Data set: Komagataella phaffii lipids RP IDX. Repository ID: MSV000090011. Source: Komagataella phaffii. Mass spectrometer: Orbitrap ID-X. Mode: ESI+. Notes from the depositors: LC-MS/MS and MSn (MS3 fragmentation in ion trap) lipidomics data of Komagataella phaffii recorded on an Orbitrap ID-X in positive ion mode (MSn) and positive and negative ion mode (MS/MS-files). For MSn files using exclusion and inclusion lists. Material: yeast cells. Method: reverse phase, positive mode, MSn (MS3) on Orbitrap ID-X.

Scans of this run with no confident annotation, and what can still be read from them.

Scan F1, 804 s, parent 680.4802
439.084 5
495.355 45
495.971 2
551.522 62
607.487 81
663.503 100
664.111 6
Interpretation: Ion formula probably C42H67NO4P+. Another ion of the same compound would help confirm this.

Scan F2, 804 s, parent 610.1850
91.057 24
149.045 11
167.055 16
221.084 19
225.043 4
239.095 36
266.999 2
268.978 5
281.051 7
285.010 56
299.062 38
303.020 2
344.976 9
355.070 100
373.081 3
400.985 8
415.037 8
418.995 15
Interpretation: Reads as siloxane background ion.

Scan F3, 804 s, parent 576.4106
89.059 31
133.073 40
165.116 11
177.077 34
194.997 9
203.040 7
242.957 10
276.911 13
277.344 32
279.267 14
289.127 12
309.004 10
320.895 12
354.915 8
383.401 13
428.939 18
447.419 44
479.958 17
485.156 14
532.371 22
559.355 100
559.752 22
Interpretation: By mass alone: 89.059 C4H9O2+. Possible markers: 89.059 (polyethylene glycol unit).

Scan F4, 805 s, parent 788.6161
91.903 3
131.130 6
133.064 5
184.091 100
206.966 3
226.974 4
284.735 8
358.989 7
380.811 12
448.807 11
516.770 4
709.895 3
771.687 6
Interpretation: Ion formula probably C44H87NO8P+. This scan alone may not settle the call. Much of the strong signal is not assigned to this ion.

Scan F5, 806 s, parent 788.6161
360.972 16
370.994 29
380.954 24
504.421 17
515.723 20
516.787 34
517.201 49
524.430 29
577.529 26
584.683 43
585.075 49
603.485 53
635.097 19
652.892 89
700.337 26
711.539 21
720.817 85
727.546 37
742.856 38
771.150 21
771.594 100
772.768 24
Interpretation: Ion formula probably C44H87NO8P+. This scan alone may not settle the call. Much of the strong signal is not assigned to this ion.

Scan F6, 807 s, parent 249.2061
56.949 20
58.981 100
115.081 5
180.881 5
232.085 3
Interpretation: Ion formula C13H29O4+; adduct and structure open. This scan alone may not settle the call. Much of the strong signal is not assigned to this ion.

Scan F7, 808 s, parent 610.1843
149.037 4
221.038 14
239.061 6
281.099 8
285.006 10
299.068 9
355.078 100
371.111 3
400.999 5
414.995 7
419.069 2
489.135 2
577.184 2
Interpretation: Reads as siloxane background ion. This scan alone may not settle the call.

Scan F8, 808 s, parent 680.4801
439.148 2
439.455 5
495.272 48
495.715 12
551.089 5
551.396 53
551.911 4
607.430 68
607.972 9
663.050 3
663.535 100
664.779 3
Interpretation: Ion formula C42H67NO4P+; adduct and structure open. Another ion of the same compound would help confirm this. Much of the strong signal is not assigned to this ion.

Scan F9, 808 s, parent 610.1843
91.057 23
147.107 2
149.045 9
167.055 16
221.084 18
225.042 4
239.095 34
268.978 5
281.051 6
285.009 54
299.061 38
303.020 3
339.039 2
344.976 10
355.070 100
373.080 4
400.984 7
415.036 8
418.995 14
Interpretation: Reads as siloxane background ion.

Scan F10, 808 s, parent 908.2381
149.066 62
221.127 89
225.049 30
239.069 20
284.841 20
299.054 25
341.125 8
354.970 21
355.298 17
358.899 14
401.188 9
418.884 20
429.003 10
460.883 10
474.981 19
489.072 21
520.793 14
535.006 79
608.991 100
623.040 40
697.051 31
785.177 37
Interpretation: Reads as siloxane background ion. This scan alone may not settle the call.

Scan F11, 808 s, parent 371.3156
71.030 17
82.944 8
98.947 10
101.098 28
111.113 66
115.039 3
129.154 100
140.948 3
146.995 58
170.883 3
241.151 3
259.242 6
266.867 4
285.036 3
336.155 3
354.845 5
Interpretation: Ion formula C22H43O4+; adduct and structure open. This scan alone may not settle the call. Much of the strong signal is not assigned to this ion.

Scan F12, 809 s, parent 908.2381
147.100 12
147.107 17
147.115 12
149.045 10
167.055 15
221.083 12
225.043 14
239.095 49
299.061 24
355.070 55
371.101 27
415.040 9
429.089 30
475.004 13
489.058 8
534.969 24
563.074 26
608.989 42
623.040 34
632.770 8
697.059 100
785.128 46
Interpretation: Reads as siloxane background ion. This scan alone may not settle the call.

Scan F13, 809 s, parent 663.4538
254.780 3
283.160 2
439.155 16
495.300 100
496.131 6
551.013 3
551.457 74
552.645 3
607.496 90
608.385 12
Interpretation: Ion formula C42H64O4P+; adduct and structure open. This scan alone may not settle the call.

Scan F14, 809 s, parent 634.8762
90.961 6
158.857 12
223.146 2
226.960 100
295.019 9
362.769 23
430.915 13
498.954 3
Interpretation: Reads as inorganic or metal-containing ion.

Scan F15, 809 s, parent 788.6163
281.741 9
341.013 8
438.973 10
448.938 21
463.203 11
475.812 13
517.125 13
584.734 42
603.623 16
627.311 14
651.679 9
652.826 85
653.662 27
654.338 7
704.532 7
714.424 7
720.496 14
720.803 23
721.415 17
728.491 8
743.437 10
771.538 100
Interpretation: Ion formula probably C44H87NO8P+. Much of the strong signal is not assigned to this ion.

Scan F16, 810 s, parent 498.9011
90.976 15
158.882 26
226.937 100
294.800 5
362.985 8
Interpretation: Reads as inorganic or metal-containing ion. This scan alone may not settle the call.

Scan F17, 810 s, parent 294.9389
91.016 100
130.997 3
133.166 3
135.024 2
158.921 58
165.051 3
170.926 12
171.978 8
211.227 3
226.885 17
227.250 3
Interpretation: Reads as inorganic or metal-containing ion. This scan alone may not settle the call.

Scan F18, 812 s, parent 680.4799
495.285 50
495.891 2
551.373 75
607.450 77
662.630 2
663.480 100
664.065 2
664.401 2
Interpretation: Ion formula C42H67NO4P+; adduct and structure open. Another ion of the same compound would help confirm this.

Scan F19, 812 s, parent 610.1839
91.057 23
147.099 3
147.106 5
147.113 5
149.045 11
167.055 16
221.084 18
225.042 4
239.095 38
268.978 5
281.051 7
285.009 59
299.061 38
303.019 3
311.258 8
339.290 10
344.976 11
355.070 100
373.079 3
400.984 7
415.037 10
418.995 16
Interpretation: Reads as siloxane background ion.

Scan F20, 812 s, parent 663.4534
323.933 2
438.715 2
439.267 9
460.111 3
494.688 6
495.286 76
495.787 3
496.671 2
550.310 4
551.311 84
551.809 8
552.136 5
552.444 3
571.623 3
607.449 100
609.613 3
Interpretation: Ion formula C42H64O4P+; adduct and structure open. This scan alone may not settle the call. Much of the strong signal is not assigned to this ion.

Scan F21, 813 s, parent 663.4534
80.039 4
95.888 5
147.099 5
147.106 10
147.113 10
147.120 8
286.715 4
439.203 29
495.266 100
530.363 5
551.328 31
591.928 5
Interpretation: Likely Tris(2,4-di-tert-butylphenyl)phosphate, CC(C)(C)c1ccc(OP(=O)(Oc2ccc(C(C)(C)C)cc2C(C)(C)C)Oc2ccc(C(C)(C)C)cc2C(C)(C)C)c(C(C)(C)C)c1 or a close isomer (C42H63O4P, [M+H]+).
Structure candidates for C42H63O4P [M+H]+, most likely first: Tris(2,4-di-tert-butylphenyl)phosphate, CC(C)(C)c1ccc(OP(=O)(Oc2ccc(C(C)(C)C)cc2C(C)(C)C)Oc2ccc(C(C)(C)C)cc2C(C)(C)C)c(C(C)(C)C)c1: 0.48; tris(3,5-ditert-butylphenyl) phosphate, CC(C)(C)c1cc(OP(=O)(Oc2cc(C(C)(C)C)cc(C(C)(C)C)c2)Oc2cc(C(C)(C)C)cc(C(C)(C)C)c2)cc(C(C)(C)C)c1: 0.04; something else: 0.48
Fragment ions: 551.328 C34H48O4P+ loss of C8H16; 495.266 C30H40O4P+ loss of C12H24; 439.203 C26H32O4P+

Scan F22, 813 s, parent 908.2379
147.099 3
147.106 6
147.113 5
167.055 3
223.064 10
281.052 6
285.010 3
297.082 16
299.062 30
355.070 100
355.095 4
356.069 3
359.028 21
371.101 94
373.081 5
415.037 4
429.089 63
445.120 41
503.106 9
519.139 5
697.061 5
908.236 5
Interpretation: Reads as siloxane background ion.
